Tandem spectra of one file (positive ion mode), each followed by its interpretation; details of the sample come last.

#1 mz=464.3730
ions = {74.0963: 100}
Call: Ion formula probably C28H50NO4+. (p = 0.78). It comes off at 25.8 min. CE 30.
Peaks:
- 74.0963 C4H12N+

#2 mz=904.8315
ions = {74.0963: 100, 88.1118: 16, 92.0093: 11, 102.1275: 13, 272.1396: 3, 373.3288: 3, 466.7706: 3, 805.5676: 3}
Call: Ion formula probably C57H110NO6+. (p = 0.83). It comes off at 25.8 min. CE 30.

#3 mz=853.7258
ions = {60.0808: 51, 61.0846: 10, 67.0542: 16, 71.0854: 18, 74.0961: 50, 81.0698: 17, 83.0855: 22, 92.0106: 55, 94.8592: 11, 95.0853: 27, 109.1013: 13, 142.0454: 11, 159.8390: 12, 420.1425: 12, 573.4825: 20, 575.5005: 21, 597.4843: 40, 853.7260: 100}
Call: Ion formula probably C53H98NaO6+. It comes off at 25.8 min. CE 30.
Peaks:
- 853.7260 C53H98NaO6+ (precursor)
- 597.4843 C37H66NaO4+
- 573.4825 C35H66NaO4+
- 109.1013 C8H13+
- 95.0853 C7H11+
- 83.0855 C6H11+
- 81.0698 C6H9+
- 71.0854 C5H11+
- 67.0542 C5H7+

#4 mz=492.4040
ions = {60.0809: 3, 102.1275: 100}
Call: Ion formula probably C30H54NO4+. (p = 0.81). It comes off at 25.8 min. CE 30.

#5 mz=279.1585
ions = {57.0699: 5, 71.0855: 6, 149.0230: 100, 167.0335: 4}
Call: Tentatively MEHP, CCCCC(CC)COC(=O)c1ccccc1C(=O)O (C16H22O4, [M+H]+). Class: Benzene and substituted derivatives. (p = 0.66). It comes off at 25.8 min. CE 30.
Possible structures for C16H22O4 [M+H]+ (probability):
- MEHP, CCCCC(CC)COC(=O)c1ccccc1C(=O)O: 66%
- Octyl hydrogen phthalate, CCCCCCCCOC(=O)c1ccccc1C(=O)O: 4%
- something else: 30%
Peaks:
- 149.0230 C8H5O3+
- 71.0855 C5H11+
- 57.0699 C4H9+

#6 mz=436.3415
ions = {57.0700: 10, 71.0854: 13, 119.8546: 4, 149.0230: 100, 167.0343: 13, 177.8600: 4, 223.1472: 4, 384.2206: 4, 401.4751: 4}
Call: C26H46NO4+; most likely C26H42O4 as [M+NH4]+. No structure assigned. Class: Benzene and substituted derivatives. (p = 0.92). It comes off at 25.8 min. CE 30.
Possible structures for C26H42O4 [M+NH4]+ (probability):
- Dinonyl phthalate, CCCCCCCCCOC(=O)c1ccccc1C(=O)OCCCCCCCCC: 11%
- Octyl decyl phthalate, CCCCCCCCCCOC(=O)c1ccccc1C(=O)OCCCCCCCC: 5%
- 1-O-heptyl 2-O-undecyl benzene-1,2-dicarboxylate, CCCCCCCCCCCOC(=O)c1ccccc1C(=O)OCCCCCCC: 4%
- bis(2-ethylheptyl) benzene-1,2-dicarboxylate, CCCCCC(CC)COC(=O)c1ccccc1C(=O)OCC(CC)CCCCC: 3%
- something else: 77%
Peaks:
- 167.0343 C8H7O4+
- 149.0230 C8H5O3+
- 71.0854 C5H11+
- 57.0700 C4H9+

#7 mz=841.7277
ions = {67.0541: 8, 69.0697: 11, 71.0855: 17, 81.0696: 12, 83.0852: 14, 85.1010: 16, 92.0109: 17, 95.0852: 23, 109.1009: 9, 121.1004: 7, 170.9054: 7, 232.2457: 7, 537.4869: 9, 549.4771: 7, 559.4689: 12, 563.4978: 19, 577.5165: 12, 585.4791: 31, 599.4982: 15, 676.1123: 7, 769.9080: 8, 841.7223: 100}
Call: The ion is C52H98NaO6+. Class: Glycerolipids. (p = 0.95). It comes off at 25.8 min. CE 30.
Peaks:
- 841.7223 C52H98NaO6+ (precursor)
- 599.4982 C37H68NaO4+
- 563.4978 C34H68NaO4+
- 537.4869 C34H65O4+
- 121.1004 C9H13+
- 109.1009 C8H13+
- 95.0852 C7H11+
- 85.1010 C6H13+
- 83.0852 C6H11+
- 81.0696 C6H9+
- 71.0855 C5H11+
- 69.0697 C5H9+
- 67.0541 C5H7+

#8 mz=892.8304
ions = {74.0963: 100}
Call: Ion formula probably C56H110NO6+. Class: Glycerolipids. (p = 0.84). It comes off at 25.8 min. CE 30.

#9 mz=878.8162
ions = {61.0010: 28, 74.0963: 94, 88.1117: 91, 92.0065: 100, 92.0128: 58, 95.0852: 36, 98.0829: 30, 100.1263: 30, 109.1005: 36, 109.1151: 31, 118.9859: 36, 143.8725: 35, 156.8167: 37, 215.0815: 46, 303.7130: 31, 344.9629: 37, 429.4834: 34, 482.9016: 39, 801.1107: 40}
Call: Ion formula probably C55H108NO6+. Much of the strong signal is not assigned to this ion. It comes off at 25.9 min. CE 30.

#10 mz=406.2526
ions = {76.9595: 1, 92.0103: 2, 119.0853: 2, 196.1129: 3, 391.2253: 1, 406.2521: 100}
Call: The ion is C30H32N+. This scan alone may not settle the call. It comes off at 25.9 min. CE 30.

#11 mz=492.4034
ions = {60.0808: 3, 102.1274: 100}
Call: Ion formula probably C30H54NO4+. (p = 0.81). It comes off at 25.9 min. CE 30.

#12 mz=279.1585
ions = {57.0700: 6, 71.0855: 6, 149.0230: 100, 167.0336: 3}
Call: Tentatively MEHP, CCCCC(CC)COC(=O)c1ccccc1C(=O)O (C16H22O4, [M+H]+). Class: Benzene and substituted derivatives. (p = 0.66). It comes off at 25.9 min. CE 30.
Possible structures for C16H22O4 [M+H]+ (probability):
- MEHP, CCCCC(CC)COC(=O)c1ccccc1C(=O)O: 66%
- Octyl hydrogen phthalate, CCCCCCCCOC(=O)c1ccccc1C(=O)O: 4%
- something else: 30%
Peaks:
- 149.0230 C8H5O3+
- 71.0855 C5H11+
- 57.0700 C4H9+

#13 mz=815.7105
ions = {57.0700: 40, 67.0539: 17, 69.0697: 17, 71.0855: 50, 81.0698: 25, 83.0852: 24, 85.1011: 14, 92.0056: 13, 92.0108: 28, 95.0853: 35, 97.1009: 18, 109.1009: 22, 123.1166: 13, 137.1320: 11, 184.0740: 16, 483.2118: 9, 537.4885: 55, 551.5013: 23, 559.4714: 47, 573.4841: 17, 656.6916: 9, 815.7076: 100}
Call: Ion formula probably C52H95O6+. Another ion of the same compound would help confirm this. (p = 0.65). It comes off at 25.9 min. CE 30.
Peaks:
- 815.7076 C52H95O6+ (precursor)
- 559.4714 C36H63O4+
- 551.5013 C35H67O4+
- 137.1320 C10H17+
- 123.1166 C9H15+
- 109.1009 C8H13+
- 97.1009 C7H13+
- 95.0853 C7H11+
- 85.1011 C6H13+
- 83.0852 C6H11+
- 81.0698 C6H9+
- 71.0855 C5H11+
- 69.0697 C5H9+
- 67.0539 C5H7+
- 57.0700 C4H9+

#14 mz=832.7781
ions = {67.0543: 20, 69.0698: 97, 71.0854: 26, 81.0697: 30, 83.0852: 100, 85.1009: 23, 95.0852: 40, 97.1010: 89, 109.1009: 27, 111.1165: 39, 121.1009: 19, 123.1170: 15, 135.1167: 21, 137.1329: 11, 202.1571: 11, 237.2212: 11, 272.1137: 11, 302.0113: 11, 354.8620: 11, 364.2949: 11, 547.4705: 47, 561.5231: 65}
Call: C53H102NO5+; most likely C53H98O5 as [M+NH4]+. No structure assigned. Class: Glycerolipids. (p = 0.89). It comes off at 25.9 min. CE 30.
Peaks:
- 561.5231 C37H69O3+
- 547.4705 C35H63O4+
- 237.2212 C16H29O+
- 137.1329 C10H17+
- 135.1167 C10H15+
- 123.1170 C9H15+
- 121.1009 C9H13+
- 111.1165 C8H15+
- 109.1009 C8H13+
- 97.1010 C7H13+
- 95.0852 C7H11+
- 85.1009 C6H13+
- 83.0852 C6H11+
- 81.0697 C6H9+
- 71.0854 C5H11+
- 69.0698 C5H9+
- 67.0543 C5H7+

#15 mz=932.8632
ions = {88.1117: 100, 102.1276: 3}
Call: Ion formula probably C59H114NO6+. (p = 0.83). It comes off at 25.9 min. CE 30.

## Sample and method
Organism or sample type: Mus musculus
MS platform: Thermo Q Exactive Orbitrap
Preparation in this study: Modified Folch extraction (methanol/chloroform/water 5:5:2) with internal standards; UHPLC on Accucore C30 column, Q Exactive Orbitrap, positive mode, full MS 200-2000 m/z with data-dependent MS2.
Sample: dose: 100 uM; strain: 3T3-L1; material: differentiated adipocytes (cultured cells); treatment: even-chain fatty acid mix (FA 16:0, FA 16:1(9Z)); time: 96 h; genotype: wild type
Project: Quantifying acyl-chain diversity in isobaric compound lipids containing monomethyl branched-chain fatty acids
